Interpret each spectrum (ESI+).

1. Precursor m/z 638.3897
(90.0922,385)
(100.1129,93)
(105.0705,133) <C8H9+>
(115.0758,146) <C6H11O2+>
(143.0708,199)
(245.1534,137) <C16H21O2+>
(319.2420,107) <C24H31+>
(335.2375,376) <C24H31O+>
(337.2532,275) <C24H33O+>
(353.2478,440) <C24H33O2+>
(355.2632,1000) <C24H35O2+>
(356.2662,252)
(371.2581,133) <C24H35O3+>
(425.3058,164) <C28H41O3+>
(427.3218,226) <C28H43O3+>
(443.3183,144) <C28H43O4+>
(497.2802,130)
(515.2988,85)
Ion formula probably C34H56NO10+. This ion alone may not settle the call. Estimated probability 0.69. RT 817 s.

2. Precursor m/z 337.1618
(57.0710,56) <C4H9+>
(73.0658,68) <C4H9O+>
(85.0655,72) <C5H9O+>
(91.0551,546) <C7H7+>
(95.0863,53) <C7H11+>
(101.0605,548) <C5H9O2+>
(105.0705,1000) <C8H9+>
(106.0738,55)
(109.1018,50) <C8H13+>
(121.1016,46) <C9H13+>
(149.1329,59) <C11H17+>
(185.1176,492) <C10H17O3+>
(186.1215,37)
(191.1070,734) <C12H15O2+>
(192.1097,38)
(213.1637,58)
(256.2632,45)
(337.1631,70) <C16H26NaO6+ precursor>
Ion C16H26NaO6+, likely [M+Na]+ of C16H26O6; structure open. This ion alone may not settle the call. Estimated probability 0.88. RT 827 s.

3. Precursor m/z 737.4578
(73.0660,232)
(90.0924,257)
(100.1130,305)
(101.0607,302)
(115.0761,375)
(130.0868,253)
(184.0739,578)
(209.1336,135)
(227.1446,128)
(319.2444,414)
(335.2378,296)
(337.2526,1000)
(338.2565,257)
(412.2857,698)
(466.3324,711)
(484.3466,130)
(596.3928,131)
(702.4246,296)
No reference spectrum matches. No confident formula. Losses from the precursor: H2O + NH3 to 702.4246. Small ions: 115.0761 C6H11O2+, 101.0607 C5H9O2+, 100.1130 C6H14N+, 90.0924 C4H12NO+, 73.0660 C4H9O+. RT 818 s.

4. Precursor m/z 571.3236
(86.0609,100)
(89.0606,70)
(100.1128,99)
(101.0606,38)
(105.0708,51) <C8H9+>
(115.0760,35)
(133.0864,32)
(134.0973,57)
(227.0842,37)
(338.2555,31)
(356.2665,38)
(428.3256,39)
(483.3083,1000) <C28H44NaO5+ (C3H4O3 lost)>
(484.3118,369)
(485.3234,616) <C28H46NaO5+ (C3H2O3 lost)>
Ion C31H48NaO8+, likely [M+Na]+ of C31H48O8; structure open. This ion alone may not settle the call. Estimated probability 0.76. RT 826 s.

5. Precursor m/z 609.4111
(60.0568,940)
(89.0607,379)
(105.0704,297) <C8H9+>
(115.0759,303) <C6H11O2+>
(135.0807,339) <C9H11O+>
(337.2526,403)
(339.2700,251) <C24H35O+>
(353.2477,177)
(355.2639,428) <C24H35O2+>
(414.3018,363) <C26H40NO3+>
(427.3208,336)
(468.3483,1000) <C30H46NO3+>
(469.3519,377)
(486.3563,206)
(556.3631,760) <C33H50NO6+ (2 H2O + NH3 lost)>
(557.3651,286)
(574.3738,393) <C33H52NO7+ (H2O + NH3 lost)>
(575.3759,176)
Ion C33H57N2O8+, likely [M+NH4]+ of C33H53NO8; structure open. Estimated probability 0.80. RT 818 s.
Possible structures for C33H53NO8 [M+NH4]+ (probability): CC(CCC(=O)NCC(=O)O)C1CCC2C3CCC4CC(OC(=O)CCCCCC(=O)O)CCC4(C)C3CC(O)C12C (in silico): 5%; CC(CCC(=O)NCC(=O)O)C1CCC2C3C(O)CC4CC(OC(=O)CCCCCC(=O)O)CCC4(C)C3CCC12C (in silico): 5%; something else: 90%

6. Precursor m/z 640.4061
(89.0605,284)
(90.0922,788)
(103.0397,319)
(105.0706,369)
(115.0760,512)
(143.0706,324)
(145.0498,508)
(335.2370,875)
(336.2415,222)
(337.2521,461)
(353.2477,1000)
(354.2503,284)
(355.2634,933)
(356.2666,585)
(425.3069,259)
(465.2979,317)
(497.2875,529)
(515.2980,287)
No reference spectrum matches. No confident formula. Small ions: 105.0706 C8H9+, 103.0397 C4H7O3+, 90.0922 C4H12NO+, 89.0605 C4H9O2+. Often a marker: 89.0605 (polyethylene glycol unit); isomers are possible. RT 817 s.

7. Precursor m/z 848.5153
(59.0501,52) <C3H7O+>
(73.0660,38)
(87.0447,145) <C4H7O2+>
(89.0606,787)
(105.0705,1000) <C8H9+>
(106.0735,32)
(117.0918,41) <C6H13O2+>
(121.0653,123) <C8H9O+>
(131.0857,49) <C10H11+>
(133.0864,323)
(147.0805,133) <C10H11O+>
(186.2221,56) <C12H28N+>
(225.1275,294) <C16H17O+>
(269.1541,42) <C18H21O2+>
(276.1048,30)
(447.3474,33)
Ion C46H74NO13+, likely [M+NH4]+ of C46H70O13; structure open. Estimated probability 0.71. RT 816 s.
Possible structures for C46H70O13 [M+NH4]+ (probability): CC(OCCOCCOCCOCCOCCOCCOCCOCCOCCOCCOCCOCCOc1ccc(C(C)c2ccccc2)cc1)c1ccccc1 (in silico): 11%; something else: 89%

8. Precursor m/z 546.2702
(73.0294,255) <C3H5O2+>
(73.0658,230) <C4H9O+>
(86.0608,359)
(89.0606,651) <C4H9O2+>
(90.0923,252)
(100.1129,345)
(101.0604,331) <C5H9O2+>
(105.0703,308) <C8H9+>
(115.0756,357) <C6H11O2+>
(133.0866,354) <C6H13O3+>
(143.0707,202)
(213.1279,192) <C15H17O+>
(251.0907,355)
(335.2365,241) <C24H31O+>
(364.1540,282) <C19H24O7+•>
(485.3231,1000)
(486.3277,470)
(544.3446,333)
Ion formula probably C29H40NO9+. This spectrum alone may not be enough to confirm it. Estimated probability 0.51. RT 817 s.

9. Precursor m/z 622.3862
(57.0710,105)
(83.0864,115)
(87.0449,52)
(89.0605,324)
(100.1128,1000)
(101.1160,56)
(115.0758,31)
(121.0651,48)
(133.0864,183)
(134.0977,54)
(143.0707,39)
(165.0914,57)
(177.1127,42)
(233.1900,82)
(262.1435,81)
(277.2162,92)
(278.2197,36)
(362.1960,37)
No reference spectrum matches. No confident formula. Small ions: 134.0977 C9H12N+, 100.1128 C6H14N+, 89.0605 C4H9O2+, 87.0449 C4H7O2+, 83.0864 C6H11+, 57.0710 C4H9+. Often a marker: 89.0605 (polyethylene glycol unit); isomers are possible. RT 825 s.

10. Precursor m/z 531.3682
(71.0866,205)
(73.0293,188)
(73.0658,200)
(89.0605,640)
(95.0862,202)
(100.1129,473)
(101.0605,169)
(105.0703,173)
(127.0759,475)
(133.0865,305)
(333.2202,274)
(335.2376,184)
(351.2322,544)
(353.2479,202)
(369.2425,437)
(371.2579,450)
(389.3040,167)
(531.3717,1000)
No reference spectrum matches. No confident formula. Small ions: 105.0703 C8H9+, 101.0605 C5H9O2+, 100.1129 C6H14N+, 95.0862 C7H11+, 89.0605 C4H9O2+, 73.0658 C4H9O+, 73.0293 C3H5O2+, 71.0866 C5H11+. Often a marker: 89.0605 (polyethylene glycol unit); isomers are possible. RT 818 s.

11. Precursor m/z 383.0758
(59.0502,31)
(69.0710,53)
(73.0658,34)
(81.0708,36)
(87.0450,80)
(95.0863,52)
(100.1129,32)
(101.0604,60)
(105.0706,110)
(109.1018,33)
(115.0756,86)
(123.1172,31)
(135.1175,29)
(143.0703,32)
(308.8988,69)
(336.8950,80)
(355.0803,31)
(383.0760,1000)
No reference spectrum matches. No confident formula. Small ions: 135.1175 C10H15+, 123.1172 C9H15+, 109.1018 C8H13+, 105.0706 C8H9+, 101.0604 C5H9O2+, 100.1129 C6H14N+, 95.0863 C7H11+, 87.0450 C4H7O2+, 81.0708 C6H9+, 73.0658 C4H9O+, 69.0710 C5H9+, 59.0502 C3H7O+. RT 816 s.

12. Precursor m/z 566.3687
(143.0705,40)
(245.1537,48) <C16H21O2+>
(282.2785,57) <C18H36NO+>
(310.3095,44)
(335.2371,202)
(336.2402,57)
(337.2524,89)
(351.2321,60)
(353.2475,451)
(354.2509,115)
(355.2630,265) <C24H35O2+>
(369.2422,81)
(371.2580,1000) <C24H35O3+>
(372.2614,288)
(373.2661,45)
(427.3207,135) <C28H43O3+>
(443.3163,59) <C28H43O4+>
(513.3215,43) <C31H45O6+ (2 H2O + NH3 lost)>
Ion C31H52NO8+, likely [M+NH4]+ of C31H48O8; structure open. Estimated probability 0.77. RT 816 s.
Possible structures for C31H48O8 [M+NH4]+ (probability): CC(CCC(=O)O)C1CCC2C3C(=O)CC4CC(OC(=O)CCCCCC(=O)O)CCC4(C)C3CC(O)C12C (in silico): 16%; CC(=O)OC1CC2CC(=O)CC(O)C2(C)C2CC(OC(C)=O)C3(C)C(C(C)CCC(=O)OC(C)C)CCC3C12: 4%; something else: 80%

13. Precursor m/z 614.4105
(57.0710,38)
(59.0503,145) <C3H7O+>
(71.0865,42) <C5H11+>
(87.0449,1000) <C4H7O2+>
(88.0481,35)
(89.0605,110) <C4H9O2+>
(100.1128,40)
(115.0758,49) <C6H11O2+>
(117.0551,75) <C5H9O3+>
(121.0651,35)
(133.0863,39)
(134.0969,43)
(335.2372,52) <C24H31O+>
(337.2525,41) <C24H33O+>
(429.2988,58)
(526.3507,612) <C29H50O8+•>
(527.3533,244)
(528.3534,40)
Ion formula probably C29H60NO12+. Estimated probability 0.64. RT 819 s.
Possible structures for C29H56O12 [M+NH4]+ (probability): CCCCCCCCC(=O)OCCOCCOCCOCCOCCOCCOCCOCCOCCOC(C)=O: 18%; something else: 82%

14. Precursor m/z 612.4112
(71.0865,142) <C5H11+>
(87.0449,828) <C4H7O2+>
(89.0606,313)
(117.0550,1000) <C5H9O3+>
(133.0866,115)
(317.2274,190) <C24H29+>
(335.2369,782) <C24H31O+>
(336.2410,246)
(337.2529,194)
(353.2473,675)
(354.2514,203)
(429.2986,212)
(469.2949,807)
(470.2984,322)
(487.3055,473)
(488.3084,143)
(526.3506,351) <C29H50O8+•>
(559.3640,289) <C33H51O7+ (2 H2O + NH3 lost)>
Ion formula probably C33H58NO9+. Estimated probability 0.53. RT 822 s.

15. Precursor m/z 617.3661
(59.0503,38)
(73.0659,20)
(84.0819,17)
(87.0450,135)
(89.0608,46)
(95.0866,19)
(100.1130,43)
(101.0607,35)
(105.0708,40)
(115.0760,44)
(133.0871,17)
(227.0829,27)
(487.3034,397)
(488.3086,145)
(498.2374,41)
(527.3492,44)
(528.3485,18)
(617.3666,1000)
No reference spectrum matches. No confident formula. Small ions: 105.0708 C8H9+, 101.0607 C5H9O2+, 100.1130 C6H14N+, 89.0608 C4H9O2+, 87.0450 C4H7O2+, 73.0659 C4H9O+, 59.0503 C3H7O+. RT 822 s.

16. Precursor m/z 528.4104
(57.0710,147) <C4H9+>
(59.0503,44) <C3H7O+>
(71.0866,223) <C5H11+>
(73.0659,88) <C4H9O+>
(83.0863,72) <C6H11+>
(85.1020,278) <C6H13+>
(87.0447,51) <C4H7O2+>
(89.0606,1000) <C4H9O2+>
(90.0638,49)
(95.0863,46) <C7H11+>
(100.1128,181)
(101.0602,48) <C5H9O2+>
(105.0706,75) <C8H9+>
(115.0759,44) <C6H11O2+>
(117.0914,47) <C6H13O2+>
(133.0864,491) <C6H13O3+>
(177.1129,121) <C8H17O4+>
(389.3055,58)
[M+NH4]+ of C26H54O9; a weak lead is CCCCCCCCCCOCCOCCOCCOCCOCCOCCOCCOCCO or something close to it. Estimated probability 0.69. RT 816 s.
Possible structures for C26H54O9 [M+NH4]+ (probability): CCCCCCCCCCOCCOCCOCCOCCOCCOCCOCCOCCO: 69%; something else: 31%

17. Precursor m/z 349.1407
(59.0503,166) <C3H7O+>
(69.0709,52) <C5H9+>
(73.0657,57) <C4H9O+>
(89.0605,52)
(95.0864,40)
(101.0606,55) <C5H9O2+>
(105.0706,1000) <C8H9+>
(106.0738,49)
(115.0758,171) <C6H11O2+>
(115.1121,54) <C7H15O+>
(121.1019,67) <C9H13+>
(140.0378,65)
(143.0708,182)
(187.1492,50) <C14H19+>
(257.1911,54)
(349.1416,897) <C20H22NaO4+ precursor>
Ion C20H22NaO4+, likely [M+Na]+ of C20H22O4; structure open. Estimated probability 0.72. RT 826 s.

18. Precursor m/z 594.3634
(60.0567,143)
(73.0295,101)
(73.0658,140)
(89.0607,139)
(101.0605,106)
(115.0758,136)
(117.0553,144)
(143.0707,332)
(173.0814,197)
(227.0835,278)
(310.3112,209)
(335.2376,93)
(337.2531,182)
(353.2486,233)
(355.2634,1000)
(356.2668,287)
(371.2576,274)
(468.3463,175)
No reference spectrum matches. No confident formula. Small ions: 117.0553 C5H9O3+, 101.0605 C5H9O2+, 89.0607 C4H9O2+, 73.0658 C4H9O+, 73.0295 C3H5O2+. RT 816 s.

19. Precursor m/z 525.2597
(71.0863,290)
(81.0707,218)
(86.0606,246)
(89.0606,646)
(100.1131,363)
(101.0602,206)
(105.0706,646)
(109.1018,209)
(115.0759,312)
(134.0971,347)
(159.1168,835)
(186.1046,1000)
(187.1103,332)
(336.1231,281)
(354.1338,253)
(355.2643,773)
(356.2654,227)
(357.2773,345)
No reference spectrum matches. No confident formula. Small ions: 159.1168 C12H15+, 134.0971 C9H12N+, 109.1018 C8H13+, 105.0706 C8H9+, 100.1131 C6H14N+, 89.0606 C4H9O2+, 86.0606 C4H8NO+, 81.0707 C6H9+, 71.0863 C5H11+. Often a marker: 89.0606 (polyethylene glycol unit); isomers are possible. RT 816 s.

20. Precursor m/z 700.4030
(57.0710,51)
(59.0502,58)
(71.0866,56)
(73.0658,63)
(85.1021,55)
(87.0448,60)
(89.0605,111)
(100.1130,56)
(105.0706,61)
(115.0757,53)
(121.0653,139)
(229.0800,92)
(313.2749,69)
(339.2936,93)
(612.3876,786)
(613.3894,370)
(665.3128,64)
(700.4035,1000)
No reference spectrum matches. No confident formula. Small ions: 105.0706 C8H9+, 100.1130 C6H14N+, 89.0605 C4H9O2+, 87.0448 C4H7O2+, 85.1021 C6H13+, 73.0658 C4H9O+, 71.0866 C5H11+, 59.0502 C3H7O+, 57.0710 C4H9+. RT 823 s.

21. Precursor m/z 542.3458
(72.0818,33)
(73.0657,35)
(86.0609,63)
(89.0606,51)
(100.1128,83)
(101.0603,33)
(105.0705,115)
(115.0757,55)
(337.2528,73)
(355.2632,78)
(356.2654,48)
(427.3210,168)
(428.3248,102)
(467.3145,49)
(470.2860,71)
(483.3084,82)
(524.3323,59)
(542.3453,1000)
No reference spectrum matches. No confident formula. Losses from the precursor: C2H5NO2 to 467.3145. Small ions: 105.0705 C8H9+, 101.0603 C5H9O2+, 100.1128 C6H14N+, 89.0606 C4H9O2+, 86.0609 C4H8NO+, 73.0657 C4H9O+, 72.0818 C4H10N+. Often a marker: 89.0606 (polyethylene glycol unit); isomers are possible. RT 818 s.

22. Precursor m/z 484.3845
(57.0710,161) <C4H9+>
(71.0866,266) <C5H11+>
(73.0658,77) <C4H9O+>
(85.1020,238) <C6H13+>
(87.0450,42) <C4H7O2+>
(89.0606,1000) <C4H9O2+>
(90.0636,46)
(100.1129,109)
(105.0708,61) <C8H9+>
(115.0758,97) <C6H11O2+>
(133.0864,461) <C6H13O3+>
(167.0258,133)
(177.1126,104) <C8H17O4+>
(185.0370,53)
(213.1277,75) <C15H17O+>
(227.0836,64)
(239.1070,151)
(397.2710,88)
[M+NH4]+ of C24H50O8; a weak lead is CCCCCCCCCCOCCOCCOCCOCCOCCOCCOCCO or something close to it. Likely class: Organooxygen compounds. Estimated probability 0.51. RT 823 s.
Possible structures for C24H50O8 [M+NH4]+ (probability): CCCCCCCCCCOCCOCCOCCOCCOCCOCCOCCO: 41%; something else: 59%

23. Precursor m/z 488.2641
(73.0294,136) <C3H5O2+>
(73.0659,173) <C4H9O+>
(89.0605,235)
(100.1130,167) <C6H14N+>
(101.0605,142) <C5H9O2+>
(103.0395,127) <C4H7O3+>
(105.0705,146) <C8H9+>
(115.0757,237) <C6H11O2+>
(126.0555,274) <C6H8NO2+>
(133.0864,136)
(143.0706,143)
(153.0912,234) <C9H13O2+>
(157.0862,305) <C8H13O3+>
(185.1182,117) <C10H17O3+>
(198.1132,271) <C10H16NO3+>
(213.1275,412) <C15H17O+>
(241.1224,1000) <C16H17O2+>
(242.1253,188)
Ion C27H38NO7+, likely [M+H]+ of C27H37NO7; structure open. Estimated probability 0.81. RT 826 s.

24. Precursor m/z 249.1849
(57.0710,62) <C4H9+ from *C(C)(C)C>
(81.0708,31) <C6H9+>
(105.0339,19)
(105.0705,43) <C8H9+>
(109.0653,82) <C7H9O+>
(121.0289,106) <C7H5O2+>
(131.0709,33)
(137.0602,22) <C8H9O2+>
(193.1228,522) <C12H17O2+ from *c1cc(C(C)=O)cc(C(C)(C)C)c1O>
(194.1262,74)
(249.1850,1000) <C16H25O2+ precursor>
[M+H]+ of C16H24O2, probably 3',5'-Bis(tert-butyl)-4'-hydroxyacetophenone, CC(=O)c1cc(C(C)(C)C)c(O)c(C(C)(C)C)c1. Estimated probability 0.80. RT 820 s.
Possible structures for C16H24O2 [M+H]+ (probability): 3',5'-Bis(tert-butyl)-4'-hydroxyacetophenone, CC(=O)c1cc(C(C)(C)C)c(O)c(C(C)(C)C)c1: 80%; 1-(3,5-dibutyl-4-hydroxyphenyl)ethanone, CCCCc1cc(C(C)=O)cc(CCCC)c1O: 4%; something else: 16%

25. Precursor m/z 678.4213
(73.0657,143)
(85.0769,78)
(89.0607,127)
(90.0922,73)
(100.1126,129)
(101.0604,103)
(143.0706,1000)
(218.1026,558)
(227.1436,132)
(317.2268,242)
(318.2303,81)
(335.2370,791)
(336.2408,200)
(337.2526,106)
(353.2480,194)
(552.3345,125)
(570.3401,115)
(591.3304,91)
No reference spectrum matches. Candidate ion formulas, none certain: C37H60NO10+ 0.38. Small ions: 101.0604 C5H9O2+, 100.1126 C6H14N+, 90.0922 C4H12NO+, 89.0607 C4H9O2+, 85.0769 C4H9N2+, 73.0657 C4H9O+. RT 822 s.

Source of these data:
Species: Fusarium fujikuroi
Acquired on: Q Exactive
Study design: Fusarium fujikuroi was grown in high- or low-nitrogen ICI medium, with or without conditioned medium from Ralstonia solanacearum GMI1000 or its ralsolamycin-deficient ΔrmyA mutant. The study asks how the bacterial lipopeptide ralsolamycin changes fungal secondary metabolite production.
Sample metadata: treatment: conditioned medium of R. solanacearum ΔrmyA mutant (no ralsolamycin); medium: high-nitrogen ICI medium (60 mM NH4NO3); material: culture extract
Data set: Fusarium
Tags: Co-Culture 10% ICI 100% ICI
